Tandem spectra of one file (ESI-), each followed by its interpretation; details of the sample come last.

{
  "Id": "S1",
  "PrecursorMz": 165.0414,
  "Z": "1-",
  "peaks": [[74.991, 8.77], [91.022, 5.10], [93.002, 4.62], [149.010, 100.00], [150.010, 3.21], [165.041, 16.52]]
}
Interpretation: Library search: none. Candidate ion formulas, none certain: C6H13OS2- (score 0.48, explains 68%). tR 13.7 min. CE 40.

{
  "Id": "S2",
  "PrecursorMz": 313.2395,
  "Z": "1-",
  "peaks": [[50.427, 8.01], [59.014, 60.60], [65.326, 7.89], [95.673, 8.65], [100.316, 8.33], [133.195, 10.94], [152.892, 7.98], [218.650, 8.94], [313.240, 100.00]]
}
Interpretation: Ion formula C18H33O4-; adduct and structure open. A better scan would help confirm this. tR 13.8 min. CE 40.

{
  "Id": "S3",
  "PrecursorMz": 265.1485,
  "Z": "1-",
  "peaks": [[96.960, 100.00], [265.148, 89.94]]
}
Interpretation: [M-H]- of C12H26O4S; probably Dodecyl sulfate, CCCCCCCCCCCCOS(=O)(=O)O or a near isomer. Class: Organic sulfuric acids and derivatives. tR 13.8 min. CE 40.
Candidates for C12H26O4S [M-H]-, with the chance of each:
- Dodecyl sulfate, CCCCCCCCCCCCOS(=O)(=O)O, p=79%
- not listed, p=21%
Annotated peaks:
- 265.148: precursor
- 96.960: HO4S-

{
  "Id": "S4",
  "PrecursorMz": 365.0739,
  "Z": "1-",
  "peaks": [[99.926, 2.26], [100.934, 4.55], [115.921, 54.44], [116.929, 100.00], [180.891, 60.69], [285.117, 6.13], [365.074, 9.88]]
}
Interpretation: Likely inorganic or metal-containing ion. tR 13.8 min. CE 40.

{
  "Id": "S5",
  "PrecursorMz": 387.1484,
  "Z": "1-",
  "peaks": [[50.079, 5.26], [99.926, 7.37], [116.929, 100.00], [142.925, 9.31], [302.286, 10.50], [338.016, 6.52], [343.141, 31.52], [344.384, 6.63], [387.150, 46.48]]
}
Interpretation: Likely iron adduct ion: FeC17H31O6-. tR 13.8 min. CE 40.

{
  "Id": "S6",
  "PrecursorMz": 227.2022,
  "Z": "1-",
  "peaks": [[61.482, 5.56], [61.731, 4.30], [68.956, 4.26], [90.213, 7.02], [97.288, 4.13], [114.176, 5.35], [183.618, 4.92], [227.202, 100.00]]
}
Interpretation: Ion formula probably C14H27O2-. A better scan would help confirm this. tR 13.8 min. CE 40.

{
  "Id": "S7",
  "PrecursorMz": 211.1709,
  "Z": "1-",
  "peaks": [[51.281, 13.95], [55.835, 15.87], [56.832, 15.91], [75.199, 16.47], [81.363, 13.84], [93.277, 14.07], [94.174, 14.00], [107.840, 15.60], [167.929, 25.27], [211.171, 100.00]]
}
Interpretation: Ion formula probably C13H23O2-. A better scan would help confirm this. Some main peaks are unassigned, so the spectrum may be mixed. tR 13.8 min. CE 40.

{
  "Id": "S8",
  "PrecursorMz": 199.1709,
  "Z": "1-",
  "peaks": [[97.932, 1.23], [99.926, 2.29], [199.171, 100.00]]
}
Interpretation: Ion formula C12H23O2-; adduct and structure open. tR 13.8 min. CE 40.

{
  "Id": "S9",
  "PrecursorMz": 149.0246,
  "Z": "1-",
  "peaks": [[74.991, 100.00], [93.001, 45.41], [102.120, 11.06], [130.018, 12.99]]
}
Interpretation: Ion formula C8H5O3-; adduct and structure open. tR 13.8 min. CE 40.

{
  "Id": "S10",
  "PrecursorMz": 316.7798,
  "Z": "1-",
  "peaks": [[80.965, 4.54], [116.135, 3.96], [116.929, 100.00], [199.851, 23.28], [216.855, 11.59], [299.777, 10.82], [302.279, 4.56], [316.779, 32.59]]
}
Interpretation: Likely inorganic or metal-containing ion. tR 13.8 min. CE 40.

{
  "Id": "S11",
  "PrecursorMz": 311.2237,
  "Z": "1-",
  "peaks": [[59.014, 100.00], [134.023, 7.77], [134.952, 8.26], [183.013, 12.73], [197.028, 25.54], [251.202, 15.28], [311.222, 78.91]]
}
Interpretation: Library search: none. Candidate ion formulas, none certain: C18H31O4- (score 0.65, explains 49%). If right, neutral C18H32O4, [M-H]-. Assuming C18H31O4-: fragments: 251.202 C16H27O2-, 59.014 C2H3O2-. Precursor loses C2H4O2 to 251.202. tR 13.8 min. CE 40.

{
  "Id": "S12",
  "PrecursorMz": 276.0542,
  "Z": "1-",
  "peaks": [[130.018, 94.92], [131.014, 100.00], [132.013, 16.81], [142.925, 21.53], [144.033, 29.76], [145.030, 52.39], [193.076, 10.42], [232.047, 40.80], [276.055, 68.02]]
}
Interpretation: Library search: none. Candidate ion formulas, none certain: C13H11ClN3O2- (score 0.13, explains 64%). tR 13.8 min. CE 40.

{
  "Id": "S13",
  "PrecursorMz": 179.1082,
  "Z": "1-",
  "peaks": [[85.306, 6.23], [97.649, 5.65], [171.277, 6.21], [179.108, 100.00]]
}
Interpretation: Ion formula probably C11H15O2-. A better scan would help confirm this. The spectrum may be mixed. tR 13.8 min. CE 40.

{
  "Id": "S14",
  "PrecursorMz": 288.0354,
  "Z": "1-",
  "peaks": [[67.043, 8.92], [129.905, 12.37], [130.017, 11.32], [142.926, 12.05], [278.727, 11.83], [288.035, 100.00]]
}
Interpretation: Likely inorganic or metal-containing ion. tR 13.8 min. CE 40.

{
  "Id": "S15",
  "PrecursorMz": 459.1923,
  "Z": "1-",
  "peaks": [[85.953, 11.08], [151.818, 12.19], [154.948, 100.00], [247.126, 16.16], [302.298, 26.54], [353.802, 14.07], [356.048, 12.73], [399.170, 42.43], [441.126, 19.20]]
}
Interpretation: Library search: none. Candidate ion formulas, none certain: C22H36ClN2O2S2- (score 0.09, explains 46%). Precursor loses C2H4O2 to 399.170. tR 13.9 min. CE 40.

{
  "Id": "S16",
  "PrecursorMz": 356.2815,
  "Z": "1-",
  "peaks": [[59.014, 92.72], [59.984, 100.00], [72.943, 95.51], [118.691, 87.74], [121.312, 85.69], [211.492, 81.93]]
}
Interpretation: Ion formula probably C20H38NO4-. Some main peaks are unassigned, so the spectrum may be mixed. tR 13.9 min. CE 40.

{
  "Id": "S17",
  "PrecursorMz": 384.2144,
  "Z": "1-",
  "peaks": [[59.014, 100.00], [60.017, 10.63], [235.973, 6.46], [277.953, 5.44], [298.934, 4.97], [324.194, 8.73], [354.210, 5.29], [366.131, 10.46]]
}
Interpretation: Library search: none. Candidate ion formulas, none certain: C18H30N3O6- (score 0.29, explains 45%). tR 13.9 min. CE 40.

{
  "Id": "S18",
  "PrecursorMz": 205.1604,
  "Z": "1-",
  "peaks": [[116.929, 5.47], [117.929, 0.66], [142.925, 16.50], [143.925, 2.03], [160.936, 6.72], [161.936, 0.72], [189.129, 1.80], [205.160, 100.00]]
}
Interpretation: Ion formula probably C14H21O-. tR 13.9 min. CE 40.

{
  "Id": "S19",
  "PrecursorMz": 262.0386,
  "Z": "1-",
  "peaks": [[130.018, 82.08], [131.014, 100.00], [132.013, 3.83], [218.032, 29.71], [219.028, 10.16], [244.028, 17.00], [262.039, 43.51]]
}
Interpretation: Likely metal adduct ion. tR 13.9 min. CE 40.

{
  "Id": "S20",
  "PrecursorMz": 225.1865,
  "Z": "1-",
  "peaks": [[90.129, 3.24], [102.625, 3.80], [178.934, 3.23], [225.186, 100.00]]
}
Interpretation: Ion formula probably C14H25O2-. A better scan would help confirm this. tR 13.9 min. CE 40.

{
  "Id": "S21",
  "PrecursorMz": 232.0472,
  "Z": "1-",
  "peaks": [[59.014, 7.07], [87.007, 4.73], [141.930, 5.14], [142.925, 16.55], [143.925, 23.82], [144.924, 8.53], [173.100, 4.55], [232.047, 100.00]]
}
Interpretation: Likely inorganic or metal-containing ion. tR 13.9 min. CE 40.

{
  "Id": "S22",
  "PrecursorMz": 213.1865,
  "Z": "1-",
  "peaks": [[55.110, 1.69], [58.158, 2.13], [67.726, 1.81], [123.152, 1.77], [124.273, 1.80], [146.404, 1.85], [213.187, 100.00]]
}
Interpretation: Ion formula probably C13H25O2-. A better scan would help confirm this. tR 14.0 min. CE 40.

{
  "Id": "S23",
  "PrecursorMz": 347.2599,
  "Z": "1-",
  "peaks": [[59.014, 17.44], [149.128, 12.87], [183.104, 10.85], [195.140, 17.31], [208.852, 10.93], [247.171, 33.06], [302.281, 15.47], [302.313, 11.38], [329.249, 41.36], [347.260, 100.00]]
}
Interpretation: Ion C22H35O3-, likely [M-H]- of C22H36O3; structure open. tR 14.0 min. CE 40.
Annotated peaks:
- 347.260: precursor
- 329.249: C22H33O2- (loss of H2O)
- 247.171: C16H23O2-
- 195.140: C12H19O2-
- 59.014: C2H3O2-

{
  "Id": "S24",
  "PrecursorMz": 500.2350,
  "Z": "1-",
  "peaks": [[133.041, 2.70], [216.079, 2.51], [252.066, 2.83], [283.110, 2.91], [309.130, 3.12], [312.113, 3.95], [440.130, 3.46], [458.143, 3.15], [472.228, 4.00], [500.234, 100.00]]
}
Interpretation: Ion C25H34N5O4S-, likely [M-H]- of C25H35N5O4S; structure open. A better scan would help confirm this. tR 14.0 min. CE 40.
Candidates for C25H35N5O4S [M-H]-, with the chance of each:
- CCCCC(CC)CNS(=O)(=O)c1ccc(N=Nc2c(C)c(C#N)c(O)n(CCCC)c2=O)cc1, p=28%
- not listed, p=72%
Annotated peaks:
- 500.234: precursor
- 312.113: C12H18N5O3S-
- 283.110: C16H15N2O3-
- 252.066: C13H8N4O2-•
- 133.041: C7H5N2O-

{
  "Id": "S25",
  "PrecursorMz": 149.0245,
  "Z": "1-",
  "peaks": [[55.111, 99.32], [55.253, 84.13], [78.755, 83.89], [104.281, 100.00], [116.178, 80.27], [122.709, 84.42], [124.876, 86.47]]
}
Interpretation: Ion formula probably C8H5O3-. A better scan would help confirm this. Some main peaks are unassigned, so the spectrum may be mixed. tR 14.0 min. CE 40.

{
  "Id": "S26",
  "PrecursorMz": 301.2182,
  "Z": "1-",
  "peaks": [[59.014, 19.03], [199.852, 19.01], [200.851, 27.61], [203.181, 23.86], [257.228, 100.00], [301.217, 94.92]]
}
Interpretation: A weak lead: FA 20:5, C20H30O2, [M-H]-. tR 14.0 min. CE 40.
Annotated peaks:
- 301.217: precursor
- 257.228: C19H29- (loss of CO2)
- 203.181: C15H23- (loss of C5H6O2)
- 59.014: C2H3O2-

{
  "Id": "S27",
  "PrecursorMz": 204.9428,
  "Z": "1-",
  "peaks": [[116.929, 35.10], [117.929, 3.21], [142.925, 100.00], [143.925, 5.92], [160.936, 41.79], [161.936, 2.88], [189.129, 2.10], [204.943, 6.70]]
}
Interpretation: Likely inorganic or metal-containing ion. The spectrum may be mixed. tR 14.0 min. CE 40.

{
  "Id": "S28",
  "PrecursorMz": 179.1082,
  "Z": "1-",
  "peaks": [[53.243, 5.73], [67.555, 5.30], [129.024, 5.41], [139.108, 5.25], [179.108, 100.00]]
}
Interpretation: Ion formula probably C11H15O2-. A better scan would help confirm this. The spectrum may be mixed. tR 14.0 min. CE 40.

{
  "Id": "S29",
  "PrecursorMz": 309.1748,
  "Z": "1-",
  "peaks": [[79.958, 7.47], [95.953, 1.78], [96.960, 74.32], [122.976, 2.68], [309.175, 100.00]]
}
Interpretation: [M-H]- of C14H30O5S; probably C12-ae1s (tentative), CCCCCCCCCCCCOCCOS(=O)(=O)O or a near isomer. tR 14.0 min. CE 40.
Candidates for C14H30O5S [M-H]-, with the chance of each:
- C12-ae1s (tentative), CCCCCCCCCCCCOCCOS(=O)(=O)O, p=81%
- not listed, p=19%
Annotated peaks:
- 309.175: precursor
- 96.960: HO4S-

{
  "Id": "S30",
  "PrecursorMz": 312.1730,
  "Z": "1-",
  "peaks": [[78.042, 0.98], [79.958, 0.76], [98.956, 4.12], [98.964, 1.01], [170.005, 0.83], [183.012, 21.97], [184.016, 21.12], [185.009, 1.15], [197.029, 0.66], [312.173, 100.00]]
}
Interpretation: Ion formula C17H27O3S-; adduct and structure open. What was isolated is the M+1 isotope of that ion. tR 14.1 min. CE 40.

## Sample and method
MS platform: Thermo Q Exactive HF hybrid Orbitrap
Study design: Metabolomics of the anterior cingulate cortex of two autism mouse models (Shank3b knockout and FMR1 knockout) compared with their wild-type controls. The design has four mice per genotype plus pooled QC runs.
Run type: pooled QC
Sample metadata: material: Brain cortex; chromatography: Reversed phase; Thermo Hypersil GOLD aQ (100 x 2.1mm,1.9um)
Title: Metabolic analysis of Anterior Cingulate Cortex in two Autism Spectrum Disorder mouse models
Repository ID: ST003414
